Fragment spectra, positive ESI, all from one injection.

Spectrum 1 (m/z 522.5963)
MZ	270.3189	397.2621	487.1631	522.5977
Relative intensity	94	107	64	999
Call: Best ion formula, uncertain: C36H76N+. RT 10.1 min.

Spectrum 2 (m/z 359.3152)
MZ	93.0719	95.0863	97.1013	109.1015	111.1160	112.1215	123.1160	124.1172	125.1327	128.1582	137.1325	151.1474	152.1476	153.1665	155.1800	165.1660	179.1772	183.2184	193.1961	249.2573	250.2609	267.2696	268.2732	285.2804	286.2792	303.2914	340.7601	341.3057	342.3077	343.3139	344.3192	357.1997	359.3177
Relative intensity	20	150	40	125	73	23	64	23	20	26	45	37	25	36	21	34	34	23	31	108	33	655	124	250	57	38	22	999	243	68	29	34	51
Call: Probably MG 18:0, C21H42O4, as [M+H]+. (p = 0.74). RT 10.1 min.
Annotated peaks: 359.3177 C21H43O4+ (precursor); 341.3057 C21H41O3+; 285.2804 C18H37O2+; 267.2696 C18H35O+; 249.2573 C18H33+; 137.1325 C10H17+; 123.1160 C9H15+; 111.1160 C8H15+; 109.1015 C8H13+; 95.0863 C7H11+

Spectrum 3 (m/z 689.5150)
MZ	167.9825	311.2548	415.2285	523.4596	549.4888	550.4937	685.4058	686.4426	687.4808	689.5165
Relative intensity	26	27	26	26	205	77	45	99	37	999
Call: Likely CCCCCCC=CCCCCCCCC(=O)OC(COC(=O)CCCCCCCCCCCCCCC)COP(=O)(O)OCCC or a close isomer (C38H73O8P, [M+H]+). Likely class: Glycerophospholipids. (p = 0.72). RT 11.1 min.
Annotated peaks: 689.5165 C38H74O8P+ (precursor); 549.4888 C35H65O4+
Candidates for C38H73O8P [M+H]+, with the chance of each: CCCCCCC=CCCCCCCCC(=O)OC(COC(=O)CCCCCCCCCCCCCCC)COP(=O)(O)OCCC 0.72; not listed 0.28

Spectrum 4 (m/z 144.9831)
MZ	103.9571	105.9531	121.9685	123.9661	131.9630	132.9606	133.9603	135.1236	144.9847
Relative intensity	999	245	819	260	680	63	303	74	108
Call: Reads as inorganic or metal-containing ion. (p = 0.80). RT 11.2 min.

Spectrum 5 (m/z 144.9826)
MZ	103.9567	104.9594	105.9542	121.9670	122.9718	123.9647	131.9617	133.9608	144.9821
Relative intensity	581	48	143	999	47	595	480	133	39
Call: Reads as inorganic or metal-containing ion. (p = 0.80). RT 11.3 min.

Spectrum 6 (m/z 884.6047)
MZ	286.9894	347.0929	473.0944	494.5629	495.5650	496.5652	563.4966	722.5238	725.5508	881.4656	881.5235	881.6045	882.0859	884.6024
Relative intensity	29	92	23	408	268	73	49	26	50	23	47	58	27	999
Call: Best ion formula, uncertain: C46H87NNaO13+. This scan alone may not settle the call. RT 11.5 min.

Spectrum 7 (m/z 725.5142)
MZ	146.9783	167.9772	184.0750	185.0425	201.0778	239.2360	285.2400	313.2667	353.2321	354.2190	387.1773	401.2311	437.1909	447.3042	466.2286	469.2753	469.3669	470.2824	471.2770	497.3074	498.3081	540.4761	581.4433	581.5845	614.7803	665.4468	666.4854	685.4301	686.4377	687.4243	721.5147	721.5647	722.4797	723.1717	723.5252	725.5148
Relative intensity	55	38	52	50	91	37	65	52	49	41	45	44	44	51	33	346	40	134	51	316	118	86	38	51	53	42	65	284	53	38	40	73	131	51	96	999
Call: Best ion formula, uncertain: C41H74O8P+. This ion alone may not settle the call. (p = 0.68). RT 11.6 min.
Annotated peaks: 725.5148 C41H74O8P+ (precursor); 447.3042 C27H44O3P+; 401.2311 C17H38O8P+; 353.2321 C20H33O5+; 285.2400 C17H33O3+; 239.2360 C16H31O+; 201.0778 C9H13O5+

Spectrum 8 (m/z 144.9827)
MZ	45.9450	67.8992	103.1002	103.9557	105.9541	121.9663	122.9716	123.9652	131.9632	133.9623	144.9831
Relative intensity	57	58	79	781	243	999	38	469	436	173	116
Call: Reads as inorganic or metal-containing ion. (p = 0.80). RT 11.9 min.

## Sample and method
Acquired on: maXis
Study design: Subgingival and supragingival biofilms from adults with chronic periodontitis were sampled before and after a sodium hypochlorite or water rinse. Metabolite profiles were measured by LC-MS/MS and related to pocket depth and treatment over three visits.
Time: month 3 (visit 3)
Clinical group: chronic periodontitis
Method: C18 reversed-phase UPLC, maXis Q-TOF, positive ESI
Dataset: Periodontitis
MassIVE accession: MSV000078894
